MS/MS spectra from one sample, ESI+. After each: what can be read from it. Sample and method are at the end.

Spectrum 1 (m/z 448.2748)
strong (>30%): 87.044 [C4H7O2+]
medium (5-30%): 89.060 [C4H9O2+] 113.060 [C6H9O2+] 131.070 [C6H11O3+] 133.086
weak (<5%): 59.050 69.034 70.065 73.029 [C3H5O2+] 73.065 88.047 95.049 [C6H7O+] 117.091 129.055 [C6H9O3+] 157.086 175.096 [C8H15O4+] 177.112 219.122
-> Ion formula probably C18H42NO11+. Confidence 0.66. It comes off at 2.5 min.

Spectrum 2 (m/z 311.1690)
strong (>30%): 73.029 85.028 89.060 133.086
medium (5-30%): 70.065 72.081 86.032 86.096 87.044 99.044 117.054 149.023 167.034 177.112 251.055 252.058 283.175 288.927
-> Fragments with one fitting formula: 117.054 C5H9O3+, 99.044 C5H7O2+, 89.060 C4H9O2+, 87.044 C4H7O2+, 86.096 C5H12N+, 85.028 C4H5O2+, 73.029 C3H5O2+, 72.081 C4H10N+, 70.065 C4H8N+. It comes off at 2.3 min.

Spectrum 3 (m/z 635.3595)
strong (>30%): 89.060 [C4H9O2+] 126.055 [C6H8NO2+] 138.055 [C7H8NO2+] 204.087 [C8H14NO5+]
medium (5-30%): 84.044 [C4H6NO+] 133.086 144.065 [C6H10NO3+] 168.065 [C8H10NO3+] 177.112 [C8H17O4+] 186.076 [C8H12NO4+] 415.254 [C18H39O10+]
weak (<5%): 87.044 98.060 139.058 205.090
-> Ion C26H55N2O15+, likely [M+NH4]+ of C26H51NO15; structure open. Class: Organooxygen compounds. Confidence 0.89. It comes off at 2.5 min.
Structure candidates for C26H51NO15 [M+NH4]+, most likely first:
CC(=O)NC1C(OCCOCCOCCOCCOCCOCCOCCOCCOCCO)OC(CO)C(O)C1O (in silico): 0.17
other: 0.83

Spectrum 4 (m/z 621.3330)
strong (>30%): 89.060 [C4H9O2+] 133.086
medium (5-30%): 87.044 [C4H7O2+] 177.112 [C8H17O4+]
weak (<5%): 107.070 131.070 227.104 447.346 459.279
-> Ion C26H53O16+, likely [M+H]+ of C26H52O16; structure open. Class: Organooxygen compounds. Confidence 0.89. It comes off at 2.6 min.
Structure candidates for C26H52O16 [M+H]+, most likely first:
OCCOCCOCCOCCOCCOCCOCCOCCOCCOCCOC1OC(CO)C(O)C(O)C1O (in silico): 0.19
OCCOCCOCCOCCOCCOCCOCCOCCOCCOCCOCC1OC(O)C(O)C(O)C1O: 0.03
other: 0.78

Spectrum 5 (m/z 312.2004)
strong (>30%): 87.044 [C4H7O2+] 89.060 [C4H9O2+] 131.070 [C6H11O3+] 133.086
medium (5-30%): 59.050 [C3H7O+] 103.075 [C5H11O2+] 175.096 177.112 [C8H17O4+] 209.138 [C9H21O5+] 295.174 [C13H27O7+] 312.201 [C13H30NO7+ precursor]
weak (<5%): 107.070 [C4H11O3+] 119.070 [C5H11O3+] 121.086 207.122 [C9H19O5+] 219.123 [C10H19O5+] 221.138 283.174
-> Ion C13H30NO7+, likely [M+NH4]+ of C13H26O7; structure open. Confidence 0.80. It comes off at 2.4 min.
Structure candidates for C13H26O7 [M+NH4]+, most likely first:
COCCOCCOCCOCCOCCC(=O)OC: 0.29
OCCOCCOCCOCCOCCOCC1CO1: 0.04
COCCOCCOCCOCCOCCOCC=O: 0.04
other: 0.63

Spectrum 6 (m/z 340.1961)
strong (>30%): 85.028 [C4H5O2+] 87.044 [C4H7O2+] 89.060 [C4H9O2+] 103.039 [C4H7O3+] 133.086
medium (5-30%): 59.050 [C3H7O+] 103.075 [C5H11O2+] 105.070 [C8H9+] 121.086 [C5H13O3+] 131.070 [C6H11O3+] 133.065 [C9H9O+] 147.065 [C6H11O4+] 161.060 [C10H9O2+] 175.096 [C8H15O4+] 191.091 [C8H15O5+] 207.122 [C9H19O5+] 235.117 [C10H19O6+] 340.198 [C14H30NO8+ precursor]
-> Tentatively 1,4,7,10,13,16,19-heptaoxacyclohenicosan-2-one, O=C1COCCOCCOCCOCCOCCOCCO1 (C14H26O8, [M+NH4]+). Confidence 0.53. It comes off at 2.6 min.
Structure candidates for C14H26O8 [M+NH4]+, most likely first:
1,4,7,10,13,16,19-heptaoxacyclohenicosan-2-one, O=C1COCCOCCOCCOCCOCCOCCO1: 0.53
other: 0.47

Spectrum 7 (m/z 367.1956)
strong (>30%): 87.044 [C4H7O2+] 89.060 [C4H9O2+] 103.039 [C4H7O3+] 205.091
medium (5-30%): 59.050 [C3H7O+] 70.065 86.096 131.070 [C6H11O3+] 133.086 147.065 [C6H11O4+] 173.128 183.078
weak (<5%): 103.075 [C5H11O2+] 110.071 157.133 161.065 191.091 215.139
-> Ion C16H31O9+, likely [M+H]+ of C16H30O9; structure open. This scan alone may not settle the call. Confidence 0.85. It comes off at 2.4 min.
Structure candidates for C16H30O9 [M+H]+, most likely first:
O=C1COCCOCCOCCOCCOCCOCCOCCO1 (in silico): 0.15
other: 0.85

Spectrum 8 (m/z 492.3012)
strong (>30%): 87.044 [C4H7O2+] 89.060 [C4H9O2+] 133.086
medium (5-30%): 70.065 72.081 73.029 [C3H5O2+] 85.028 [C4H5O2+] 86.096 103.039 [C4H7O3+] 113.059 [C6H9O2+] 120.081 131.070 [C6H11O3+] 175.097 [C8H15O4+] 177.112 [C8H17O4+] 227.104 249.118 330.142
weak (<5%): 447.346
-> Ion formula probably C20H46NO12+. Class: Organooxygen compounds. Confidence 0.68. It comes off at 2.5 min.
Structure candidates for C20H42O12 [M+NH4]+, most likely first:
OCCOCCOCCOCCOCCOOCCOCCOCCOCCOCCO: 0.34
other: 0.66

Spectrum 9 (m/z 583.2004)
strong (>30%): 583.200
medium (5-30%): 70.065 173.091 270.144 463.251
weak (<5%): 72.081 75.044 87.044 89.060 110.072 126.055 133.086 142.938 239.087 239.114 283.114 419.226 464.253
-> Fragments with one fitting formula: 173.091 C7H13N2O3+, 126.055 C6H8NO2+, 89.060 C4H9O2+, 87.044 C4H7O2+, 75.044 C3H7O2+, 72.081 C4H10N+, 70.065 C4H8N+. It comes off at 2.5 min.

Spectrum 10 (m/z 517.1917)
strong (>30%): 437.236 [C18H38NaO10+]
medium (5-30%): 85.028 [C4H5O2+] 87.044 [C4H7O2+] 89.060 [C4H9O2+] 133.086 438.238
weak (<5%): 69.034 70.065 86.096 103.039 113.023 129.055 139.039 177.112 201.075 [C9H13O5+]
-> Tentatively O=S(=O)(O)OCCOCCOCCOCCOCCOCCOCCOCCOCCO (C18H38O13S, [M+Na]+). Another ion of the same compound would help confirm this. Confidence 0.59. It comes off at 2.3 min.

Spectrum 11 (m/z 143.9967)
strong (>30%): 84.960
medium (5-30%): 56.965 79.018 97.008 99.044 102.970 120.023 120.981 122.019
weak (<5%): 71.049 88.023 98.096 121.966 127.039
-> Reads as inorganic or metal-containing ion. Confidence 0.80. It comes off at 2.5 min.

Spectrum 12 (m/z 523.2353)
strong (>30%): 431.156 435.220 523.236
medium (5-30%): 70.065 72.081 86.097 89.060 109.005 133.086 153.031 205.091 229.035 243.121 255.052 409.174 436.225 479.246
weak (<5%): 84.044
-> Fragments with one fitting formula: 89.060 C4H9O2+, 86.097 C5H12N+, 72.081 C4H10N+, 70.065 C4H8N+. It comes off at 2.4 min.

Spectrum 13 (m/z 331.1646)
strong (>30%): 86.098 254.117 [C16H16NO2+]
medium (5-30%): 72.083 85.030 86.092 123.082 151.075 [C9H11O2+] 185.165 213.160 224.107 [C15H14NO+] 239.117 [C15H15N2O+] 255.121 281.128 [C17H17N2O2+] 282.111 [C17H16NO3+] 296.127 [C18H18NO3+] 299.139 [C17H19N2O3+] 331.166 [C18H23N2O4+ precursor]
weak (<5%): 314.139 [C18H20NO4+]
-> Ion formula probably C18H23N2O4+. This scan alone may not settle the call. Confidence 0.88. It comes off at 2.5 min.

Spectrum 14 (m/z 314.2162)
strong (>30%): 59.050 [C3H7O+] 89.060 [C4H9O2+] 103.075 [C5H11O2+ (piece *CCOCCOC)] 133.086
medium (5-30%): 147.101 [C7H15O3+ (piece *CCOCCOCCOC)] 177.112 297.190 [C13H29O7+]
weak (<5%): 70.065 86.096 87.044 104.078 209.138 234.093 253.164 298.193
-> Likely hexaethylene glycol monomethyl ether, COCCOCCOCCOCCOCCOCCO (C13H28O7, [M+NH4]+). Class: Organooxygen compounds. Confidence 0.78. It comes off at 2.3 min.
Structure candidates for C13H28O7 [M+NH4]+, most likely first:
hexaethylene glycol monomethyl ether, COCCOCCOCCOCCOCCOCCO: 0.78
other: 0.22

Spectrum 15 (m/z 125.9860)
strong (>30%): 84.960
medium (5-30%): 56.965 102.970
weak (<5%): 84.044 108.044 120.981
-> Reads as calcium adduct ion (CaC3H4NO2+). Confidence 0.65. It comes off at 2.4 min.

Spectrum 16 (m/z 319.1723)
strong (>30%): 319.172 [C13H28NaO7+ precursor]
medium (5-30%): 85.028 [C4H5O2+] 157.086 [C8H13O3+] 175.096 [C8H15O4+]
weak (<5%): 55.055 [C4H7+] 60.081 83.086 [C6H11+] 86.032 86.096 111.080 [C7H11O+] 129.091 [C7H13O2+] 139.075 [C8H11O2+] 144.102 158.089 176.099 259.117 260.121 289.126 [C11H22NaO7+]
-> Tentatively hexaethylene glycol monomethyl ether, COCCOCCOCCOCCOCCOCCO (C13H28O7, [M+Na]+). Class: Organooxygen compounds. Another ion of the same compound would help confirm this. Confidence 0.64. It comes off at 2.3 min.

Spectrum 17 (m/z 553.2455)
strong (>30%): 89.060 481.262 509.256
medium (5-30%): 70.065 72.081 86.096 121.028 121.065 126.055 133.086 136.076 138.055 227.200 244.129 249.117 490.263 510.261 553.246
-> Mass differences fit CO2 to 509.256. Fragments with one fitting formula: 138.055 C7H8NO2+, 136.076 C8H10NO+, 126.055 C6H8NO2+, 121.065 C8H9O+, 89.060 C4H9O2+, 86.096 C5H12N+, 72.081 C4H10N+, 70.065 C4H8N+. It comes off at 2.5 min.

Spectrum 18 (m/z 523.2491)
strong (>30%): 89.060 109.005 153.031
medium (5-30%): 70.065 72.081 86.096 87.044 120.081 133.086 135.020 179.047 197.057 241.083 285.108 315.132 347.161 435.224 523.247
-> Fragments with one fitting formula: 120.081 C8H10N+, 89.060 C4H9O2+, 87.044 C4H7O2+, 86.096 C5H12N+, 72.081 C4H10N+, 70.065 C4H8N+. It comes off at 2.4 min.

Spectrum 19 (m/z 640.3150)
strong (>30%): 89.060 [C4H9O2+] 437.236 [C18H38NaO10+] 640.315 [C26H51NNaO15+ precursor]
medium (5-30%): 90.063 133.086 134.089 138.055 [C7H8NO2+] 177.112 [C8H17O4+]
weak (<5%): 70.065 [C4H8N+] 75.044 87.044 [C4H7O2+] 126.055 131.070 135.090 178.115 438.238 447.346 460.284
-> Ion C26H51NNaO15+, likely [M+Na]+ of C26H51NO15; structure open. Another ion of the same compound would help confirm this. Confidence 0.83. It comes off at 2.5 min.

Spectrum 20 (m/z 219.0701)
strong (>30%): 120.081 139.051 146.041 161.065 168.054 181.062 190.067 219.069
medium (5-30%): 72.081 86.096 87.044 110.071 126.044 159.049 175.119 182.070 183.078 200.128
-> Mass differences fit C2H4O2 to 159.049. Fragments with one fitting formula: 87.044 C4H7O2+. It comes off at 2.5 min.

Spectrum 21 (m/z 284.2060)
strong (>30%): 89.060 [C4H9O2+] 117.091 [C6H13O2+] 133.086
medium (5-30%): 70.065 72.081 73.065 [C4H9O+] 86.096 90.063 150.055 161.117 177.112 191.038 239.149 [C10H23O6+] 267.180 [C12H27O6+]
weak (<5%): 69.070 [C5H9+] 110.071 120.081 134.089
-> Tentatively 3,6,9,12,15-Pentaoxaheptadecan-1-ol, CCOCCOCCOCCOCCOCCO (C12H26O6, [M+NH4]+). Class: Organooxygen compounds. Confidence 0.60. It comes off at 2.5 min.
Structure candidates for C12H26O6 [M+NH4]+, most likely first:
3,6,9,12,15-Pentaoxaheptadecan-1-ol, CCOCCOCCOCCOCCOCCO: 0.60
other: 0.40

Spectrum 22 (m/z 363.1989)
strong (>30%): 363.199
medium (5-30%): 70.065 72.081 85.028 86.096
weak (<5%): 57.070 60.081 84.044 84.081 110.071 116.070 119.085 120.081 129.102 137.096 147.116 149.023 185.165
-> Ranked ion formulas (unconfirmed): C13H27N6O6+ (score 0.09, explains 96%). Fragments with one fitting formula: 137.096 C9H13O+, 129.102 C6H13N2O+, 120.081 C8H10N+, 119.085 C9H11+, 116.070 C5H10NO2+, 110.071 C5H8N3+, 86.096 C5H12N+, 85.028 C4H5O2+, 84.081 C5H10N+, 84.044 C4H6NO+, 72.081 C4H10N+, 70.065 C4H8N+, 60.081 C3H10N+, 57.070 C4H9+. It comes off at 2.5 min.

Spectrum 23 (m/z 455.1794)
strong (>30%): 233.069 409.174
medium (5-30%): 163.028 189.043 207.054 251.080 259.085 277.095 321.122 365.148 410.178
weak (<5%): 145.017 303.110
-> Reads as metal adduct ion. Confidence 0.56. It comes off at 2.4 min.

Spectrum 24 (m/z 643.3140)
strong (>30%): 227.104 481.262 [C20H42NaO11+] 643.315 [C26H52NaO16+ precursor]
medium (5-30%): 89.060 [C4H9O2+] 205.091 228.106 229.100 [C18H13+]
weak (<5%): 133.086 449.975 482.264 589.821
-> Ion formula probably C26H52NaO16+. This scan alone may not settle the call. Confidence 0.69. It comes off at 2.6 min.

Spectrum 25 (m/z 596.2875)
strong (>30%): 393.209 [C16H34NaO9+] 596.289 [C24H47NNaO14+ precursor]
weak (<5%): 70.065 [C4H8N+] 75.044 [C3H7O2+] 85.029 86.096 [C5H12N+] 91.927 120.081 126.055 138.055 [C7H8NO2+] 186.076 394.213
-> Ion C24H47NNaO14+, likely [M+Na]+ of C24H47NO14; structure open. Class: Organooxygen compounds. Another ion of the same compound would help confirm this. Confidence 0.84. It comes off at 2.3 min.

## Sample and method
Organism or sample type: Homo sapiens
MS platform: Q Exactive
Study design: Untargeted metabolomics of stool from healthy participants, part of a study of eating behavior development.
Material: stool
Method: C18 RP-UHPLC, Q Exactive, positive mode
Extract: ethanol-water (9:1)
Clinical group: healthy
Title: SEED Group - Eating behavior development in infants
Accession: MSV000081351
